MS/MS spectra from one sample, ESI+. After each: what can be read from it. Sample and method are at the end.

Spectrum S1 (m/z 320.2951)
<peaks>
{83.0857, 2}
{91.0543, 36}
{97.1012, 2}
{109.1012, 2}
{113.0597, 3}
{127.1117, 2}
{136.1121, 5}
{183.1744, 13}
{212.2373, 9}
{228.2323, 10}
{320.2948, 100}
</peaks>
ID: Ion C21H38NO+, likely [M]+ of C21H38NO; structure open. Retention time: 513 s.

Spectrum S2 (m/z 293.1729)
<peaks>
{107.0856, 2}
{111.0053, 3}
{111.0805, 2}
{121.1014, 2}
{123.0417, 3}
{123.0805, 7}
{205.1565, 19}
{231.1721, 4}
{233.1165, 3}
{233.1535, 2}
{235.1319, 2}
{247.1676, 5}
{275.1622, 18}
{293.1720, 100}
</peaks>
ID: Neutral losses: H2O to 275.1622, CH2O2 to 247.1676. Ion C15H26NaO4+, likely [M+Na]+ of C15H26O4; structure open. This scan alone may not settle the call. Retention time: 460 s.

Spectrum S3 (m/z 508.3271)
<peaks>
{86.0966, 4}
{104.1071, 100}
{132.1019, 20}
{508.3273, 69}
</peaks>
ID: Likely CCC=CCC=CCC=CCC=CCC=CCC(=O)OCC(O)COC(OCC[N+](C)(C)C)C(=O)[O-] or a close isomer (C28H45NO7, [M+H]+). Retention time: 579 s.
Chance of each structure for C28H45NO7 [M+H]+: CCC=CCC=CCC=CCC=CCC=CCC(=O)OCC(O)COC(OCC[N+](C)(C)C)C(=O)[O-] (71%) | not listed (29%)

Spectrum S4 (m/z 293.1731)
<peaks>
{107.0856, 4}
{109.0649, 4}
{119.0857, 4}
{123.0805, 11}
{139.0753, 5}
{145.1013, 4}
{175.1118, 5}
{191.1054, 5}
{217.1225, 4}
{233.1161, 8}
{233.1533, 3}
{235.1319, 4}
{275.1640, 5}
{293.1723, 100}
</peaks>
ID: Ion C15H26NaO4+, likely [M+Na]+ of C15H26O4; structure open. This scan alone may not settle the call. Retention time: 452 s.

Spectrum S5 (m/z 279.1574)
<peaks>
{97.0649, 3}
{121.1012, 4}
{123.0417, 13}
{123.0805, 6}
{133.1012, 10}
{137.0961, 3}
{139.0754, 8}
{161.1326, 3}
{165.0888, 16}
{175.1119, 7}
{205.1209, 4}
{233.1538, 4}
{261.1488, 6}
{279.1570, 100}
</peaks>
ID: Ion C14H24NaO4+, likely [M+Na]+ of C14H24O4; structure open. This ion alone may not settle the call. Retention time: 473 s.

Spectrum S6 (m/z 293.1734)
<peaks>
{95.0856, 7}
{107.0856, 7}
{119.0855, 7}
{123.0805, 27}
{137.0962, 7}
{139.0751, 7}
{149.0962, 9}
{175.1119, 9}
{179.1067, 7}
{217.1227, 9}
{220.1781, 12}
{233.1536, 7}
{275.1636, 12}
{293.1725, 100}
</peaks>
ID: Neutral losses: H2O to 275.1636. Ion C15H26NaO4+, likely [M+Na]+ of C15H26O4; structure open. This scan alone may not settle the call. Retention time: 481 s.

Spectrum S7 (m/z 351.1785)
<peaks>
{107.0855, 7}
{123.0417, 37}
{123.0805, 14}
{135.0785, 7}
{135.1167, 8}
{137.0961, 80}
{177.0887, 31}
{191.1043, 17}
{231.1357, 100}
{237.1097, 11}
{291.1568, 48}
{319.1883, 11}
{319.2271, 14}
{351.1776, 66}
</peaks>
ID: Neutral losses: C2H4O2 to 291.1568. Best ion formula, uncertain: C17H28NaO6+. This ion alone may not settle the call. Retention time: 532 s.

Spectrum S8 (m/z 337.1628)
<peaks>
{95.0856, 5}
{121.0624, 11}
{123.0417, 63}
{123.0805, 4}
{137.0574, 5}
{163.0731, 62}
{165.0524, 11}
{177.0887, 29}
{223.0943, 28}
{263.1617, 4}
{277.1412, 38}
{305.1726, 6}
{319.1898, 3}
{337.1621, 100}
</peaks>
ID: Neutral losses: C2H4O2 to 277.1412. Ion C16H26NaO6+, likely [M+Na]+ of C16H26O6; structure open. Retention time: 484 s.

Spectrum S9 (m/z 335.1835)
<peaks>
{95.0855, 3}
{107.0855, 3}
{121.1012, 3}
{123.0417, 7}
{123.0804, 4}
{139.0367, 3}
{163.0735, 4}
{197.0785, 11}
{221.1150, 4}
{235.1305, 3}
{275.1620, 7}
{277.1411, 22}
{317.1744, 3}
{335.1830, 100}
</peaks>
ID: Neutral losses: C2H4O2 to 275.1620. Ion C17H28NaO5+, likely [M+Na]+ of C17H28O5; structure open. This scan alone may not settle the call. Retention time: 510 s.

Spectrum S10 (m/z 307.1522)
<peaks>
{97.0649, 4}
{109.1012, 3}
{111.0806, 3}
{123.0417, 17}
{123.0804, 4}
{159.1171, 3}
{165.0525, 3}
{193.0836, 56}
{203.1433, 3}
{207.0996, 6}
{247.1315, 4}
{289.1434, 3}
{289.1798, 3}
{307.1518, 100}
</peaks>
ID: Ion C15H24NaO5+, likely [M+Na]+ of C15H24O5; structure open. Retention time: 455 s.

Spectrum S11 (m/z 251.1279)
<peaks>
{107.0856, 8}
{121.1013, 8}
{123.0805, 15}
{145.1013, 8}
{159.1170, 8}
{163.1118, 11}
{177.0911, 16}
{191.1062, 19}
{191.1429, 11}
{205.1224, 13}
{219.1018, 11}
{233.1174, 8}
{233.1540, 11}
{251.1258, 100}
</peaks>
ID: Neutral losses: H2O to 233.1174, CH4O to 219.1018, CH2O2 to 205.1224, C2H4O2 to 191.1062. Low-mass fragments fit 163.1118 C11H15O+, 145.1013 C11H13+, 107.0856 C8H11+. No confident formula. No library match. Retention time: 453 s.

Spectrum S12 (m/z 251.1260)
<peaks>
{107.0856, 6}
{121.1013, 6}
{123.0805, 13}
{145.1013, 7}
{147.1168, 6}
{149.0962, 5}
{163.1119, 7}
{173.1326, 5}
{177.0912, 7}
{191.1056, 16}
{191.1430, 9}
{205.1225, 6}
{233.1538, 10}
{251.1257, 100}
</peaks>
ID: Neutral losses: C2H4O2 to 191.1056. Ion C12H20NaO4+, likely [M+Na]+ of C12H20O4; structure open. Retention time: 454 s.

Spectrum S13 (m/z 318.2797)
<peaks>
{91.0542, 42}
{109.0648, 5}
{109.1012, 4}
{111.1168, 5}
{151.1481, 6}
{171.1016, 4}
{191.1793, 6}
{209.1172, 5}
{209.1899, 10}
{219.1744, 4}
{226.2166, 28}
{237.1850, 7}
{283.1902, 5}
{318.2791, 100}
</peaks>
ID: Ion C21H36NO+, likely [M]+ of C21H36NO; structure open. Retention time: 485 s.
Chance of each structure for C21H36NO [M]+: CC(=O)CCCCCCCCCC[N+](C)(C)Cc1ccccc1 (in silico) (17%) | not listed (83%)

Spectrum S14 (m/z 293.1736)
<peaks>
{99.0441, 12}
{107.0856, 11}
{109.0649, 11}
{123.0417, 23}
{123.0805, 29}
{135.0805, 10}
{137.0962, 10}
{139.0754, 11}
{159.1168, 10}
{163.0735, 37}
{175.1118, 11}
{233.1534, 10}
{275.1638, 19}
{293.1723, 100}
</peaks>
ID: Neutral losses: H2O to 275.1638. Low-mass fragments fit 109.0649 C7H9O+, 107.0856 C8H11+, 99.0441 C5H7O2+. No confident formula. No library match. Retention time: 489 s.

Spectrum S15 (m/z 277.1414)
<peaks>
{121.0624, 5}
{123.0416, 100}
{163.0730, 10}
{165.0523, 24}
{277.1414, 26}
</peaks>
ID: Best ion formula, uncertain: C14H22NaO4+. Retention time: 493 s.

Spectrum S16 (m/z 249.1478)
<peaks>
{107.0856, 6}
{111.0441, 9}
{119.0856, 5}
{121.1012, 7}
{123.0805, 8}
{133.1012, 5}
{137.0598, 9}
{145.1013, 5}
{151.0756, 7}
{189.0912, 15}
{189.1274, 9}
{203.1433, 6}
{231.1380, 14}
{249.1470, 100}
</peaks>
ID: Neutral losses: H2O to 231.1380, C2H4O2 to 189.1274. Low-mass fragments fit 151.0756 C9H11O2+, 137.0598 C8H9O2+, 111.0441 C6H7O2+. No confident formula. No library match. Retention time: 468 s.

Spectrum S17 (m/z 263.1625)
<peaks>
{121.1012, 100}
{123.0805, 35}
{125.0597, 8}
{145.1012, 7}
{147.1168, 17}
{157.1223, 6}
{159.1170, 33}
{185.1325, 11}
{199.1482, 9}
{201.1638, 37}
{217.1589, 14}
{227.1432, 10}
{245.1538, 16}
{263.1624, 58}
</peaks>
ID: Best ion formula, uncertain: C14H24NaO3+. This ion alone may not settle the call. Retention time: 483 s.

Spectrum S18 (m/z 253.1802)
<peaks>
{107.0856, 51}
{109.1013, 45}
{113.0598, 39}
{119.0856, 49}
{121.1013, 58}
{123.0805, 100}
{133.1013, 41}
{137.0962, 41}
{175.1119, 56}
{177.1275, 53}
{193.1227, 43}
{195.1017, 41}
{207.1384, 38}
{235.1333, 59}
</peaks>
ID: Neutral losses: C2H6O to 207.1384. Ion C15H25O3+, likely [M+H]+ of C15H24O3; structure open. Retention time: 452 s.

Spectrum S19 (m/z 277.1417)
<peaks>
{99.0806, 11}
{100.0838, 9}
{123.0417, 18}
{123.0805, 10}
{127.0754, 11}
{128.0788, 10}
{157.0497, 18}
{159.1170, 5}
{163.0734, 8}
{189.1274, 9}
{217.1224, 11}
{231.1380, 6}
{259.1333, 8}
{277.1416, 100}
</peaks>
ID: Ion C14H22NaO4+, likely [M+Na]+ of C14H22O4; structure open. This scan alone may not settle the call. Retention time: 455 s.

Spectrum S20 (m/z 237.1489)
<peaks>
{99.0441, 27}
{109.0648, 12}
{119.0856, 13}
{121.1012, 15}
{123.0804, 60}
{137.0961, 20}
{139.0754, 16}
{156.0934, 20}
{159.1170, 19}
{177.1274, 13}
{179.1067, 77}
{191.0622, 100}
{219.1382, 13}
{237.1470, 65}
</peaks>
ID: Neutral losses: H2O to 219.1382, C2H4O2 to 177.1274. Low-mass fragments fit 159.1170 C12H15+, 137.0961 C9H13O+, 99.0441 C5H7O2+. No confident formula. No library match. Retention time: 494 s.

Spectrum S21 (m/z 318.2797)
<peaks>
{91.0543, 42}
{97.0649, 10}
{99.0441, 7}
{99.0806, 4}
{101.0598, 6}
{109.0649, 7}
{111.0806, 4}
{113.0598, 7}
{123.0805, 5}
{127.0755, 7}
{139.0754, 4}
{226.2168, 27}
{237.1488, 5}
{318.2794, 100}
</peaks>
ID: Best ion formula, uncertain: C21H36NO+. Retention time: 477 s.

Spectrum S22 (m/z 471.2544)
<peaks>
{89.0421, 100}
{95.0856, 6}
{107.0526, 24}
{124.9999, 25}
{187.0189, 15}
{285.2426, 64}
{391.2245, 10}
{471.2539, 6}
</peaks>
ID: Best ion formula, uncertain: C21H44O7PS+. Retention time: 583 s.

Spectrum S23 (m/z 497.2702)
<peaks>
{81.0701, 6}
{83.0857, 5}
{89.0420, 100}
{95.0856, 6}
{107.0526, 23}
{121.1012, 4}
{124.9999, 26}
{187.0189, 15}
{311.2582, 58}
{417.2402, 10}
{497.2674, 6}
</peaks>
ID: Low-mass fragments fit 95.0856 C7H11+, 81.0701 C6H9+. Tentative formulas, best first: C28H42NaO4S+ (100% of fragment height). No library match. Retention time: 593 s.

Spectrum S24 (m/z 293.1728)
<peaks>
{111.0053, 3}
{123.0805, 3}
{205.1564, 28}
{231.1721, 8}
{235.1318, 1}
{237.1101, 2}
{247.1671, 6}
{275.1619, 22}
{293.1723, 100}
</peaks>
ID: Neutral losses: H2O to 275.1619, CH2O2 to 247.1671. Ion C15H26NaO4+, likely [M+Na]+ of C15H26O4; structure open. Retention time: 465 s.

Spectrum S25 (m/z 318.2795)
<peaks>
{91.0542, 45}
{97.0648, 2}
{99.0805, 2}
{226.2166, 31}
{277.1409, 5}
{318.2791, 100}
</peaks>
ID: Ion C21H36NO+, likely [M]+ of C21H36NO; structure open. Retention time: 506 s.
Chance of each structure for C21H36NO [M]+: CC(=O)CCCCCCCCCC[N+](C)(C)Cc1ccccc1 (in silico) (23%) | not listed (77%)

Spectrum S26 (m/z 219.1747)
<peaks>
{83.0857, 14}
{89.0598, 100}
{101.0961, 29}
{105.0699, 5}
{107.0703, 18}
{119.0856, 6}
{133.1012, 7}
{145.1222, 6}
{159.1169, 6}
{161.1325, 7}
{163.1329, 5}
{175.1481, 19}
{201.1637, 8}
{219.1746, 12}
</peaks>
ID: Composition C15H23O+; not identified further. Some main peaks are unassigned, so the spectrum may be mixed. Retention time: 595 s.

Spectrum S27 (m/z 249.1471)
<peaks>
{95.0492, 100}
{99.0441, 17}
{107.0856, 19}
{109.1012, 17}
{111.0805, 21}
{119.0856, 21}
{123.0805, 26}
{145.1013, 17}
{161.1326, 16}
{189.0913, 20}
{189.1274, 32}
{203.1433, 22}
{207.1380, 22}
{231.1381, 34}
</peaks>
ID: Low-mass fragments fit 119.0856 C9H11+, 111.0805 C7H11O+, 95.0492 C6H7O+. No confident formula. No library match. Retention time: 458 s.

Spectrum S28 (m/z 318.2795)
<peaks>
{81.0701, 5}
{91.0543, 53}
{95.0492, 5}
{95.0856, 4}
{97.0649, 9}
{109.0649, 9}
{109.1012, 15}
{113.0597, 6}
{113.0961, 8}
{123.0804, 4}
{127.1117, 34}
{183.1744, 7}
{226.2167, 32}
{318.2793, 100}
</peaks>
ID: Ion C21H36NO+, likely [M]+ of C21H36NO; structure open. Retention time: 521 s.

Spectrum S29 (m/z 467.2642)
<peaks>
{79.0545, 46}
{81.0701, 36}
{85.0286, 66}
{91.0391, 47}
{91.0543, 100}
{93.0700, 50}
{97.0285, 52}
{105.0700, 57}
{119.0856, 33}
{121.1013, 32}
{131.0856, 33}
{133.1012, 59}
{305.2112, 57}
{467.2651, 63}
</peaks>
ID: Neutral losses: C6H10O5 to 305.2112. Probably MGMG 16:4, C25H40O9, as [M+H-H2O]+. Retention time: 551 s.

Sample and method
Source given for the study: environmental samples
MS platform: Q Exactive
Preparation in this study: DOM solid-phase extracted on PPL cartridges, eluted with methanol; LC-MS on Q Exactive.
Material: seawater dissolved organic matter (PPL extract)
Setting: water depth 2 m
Extract: PPL solid-phase extraction, methanol
Data set: DOM - Patagonia Fjord
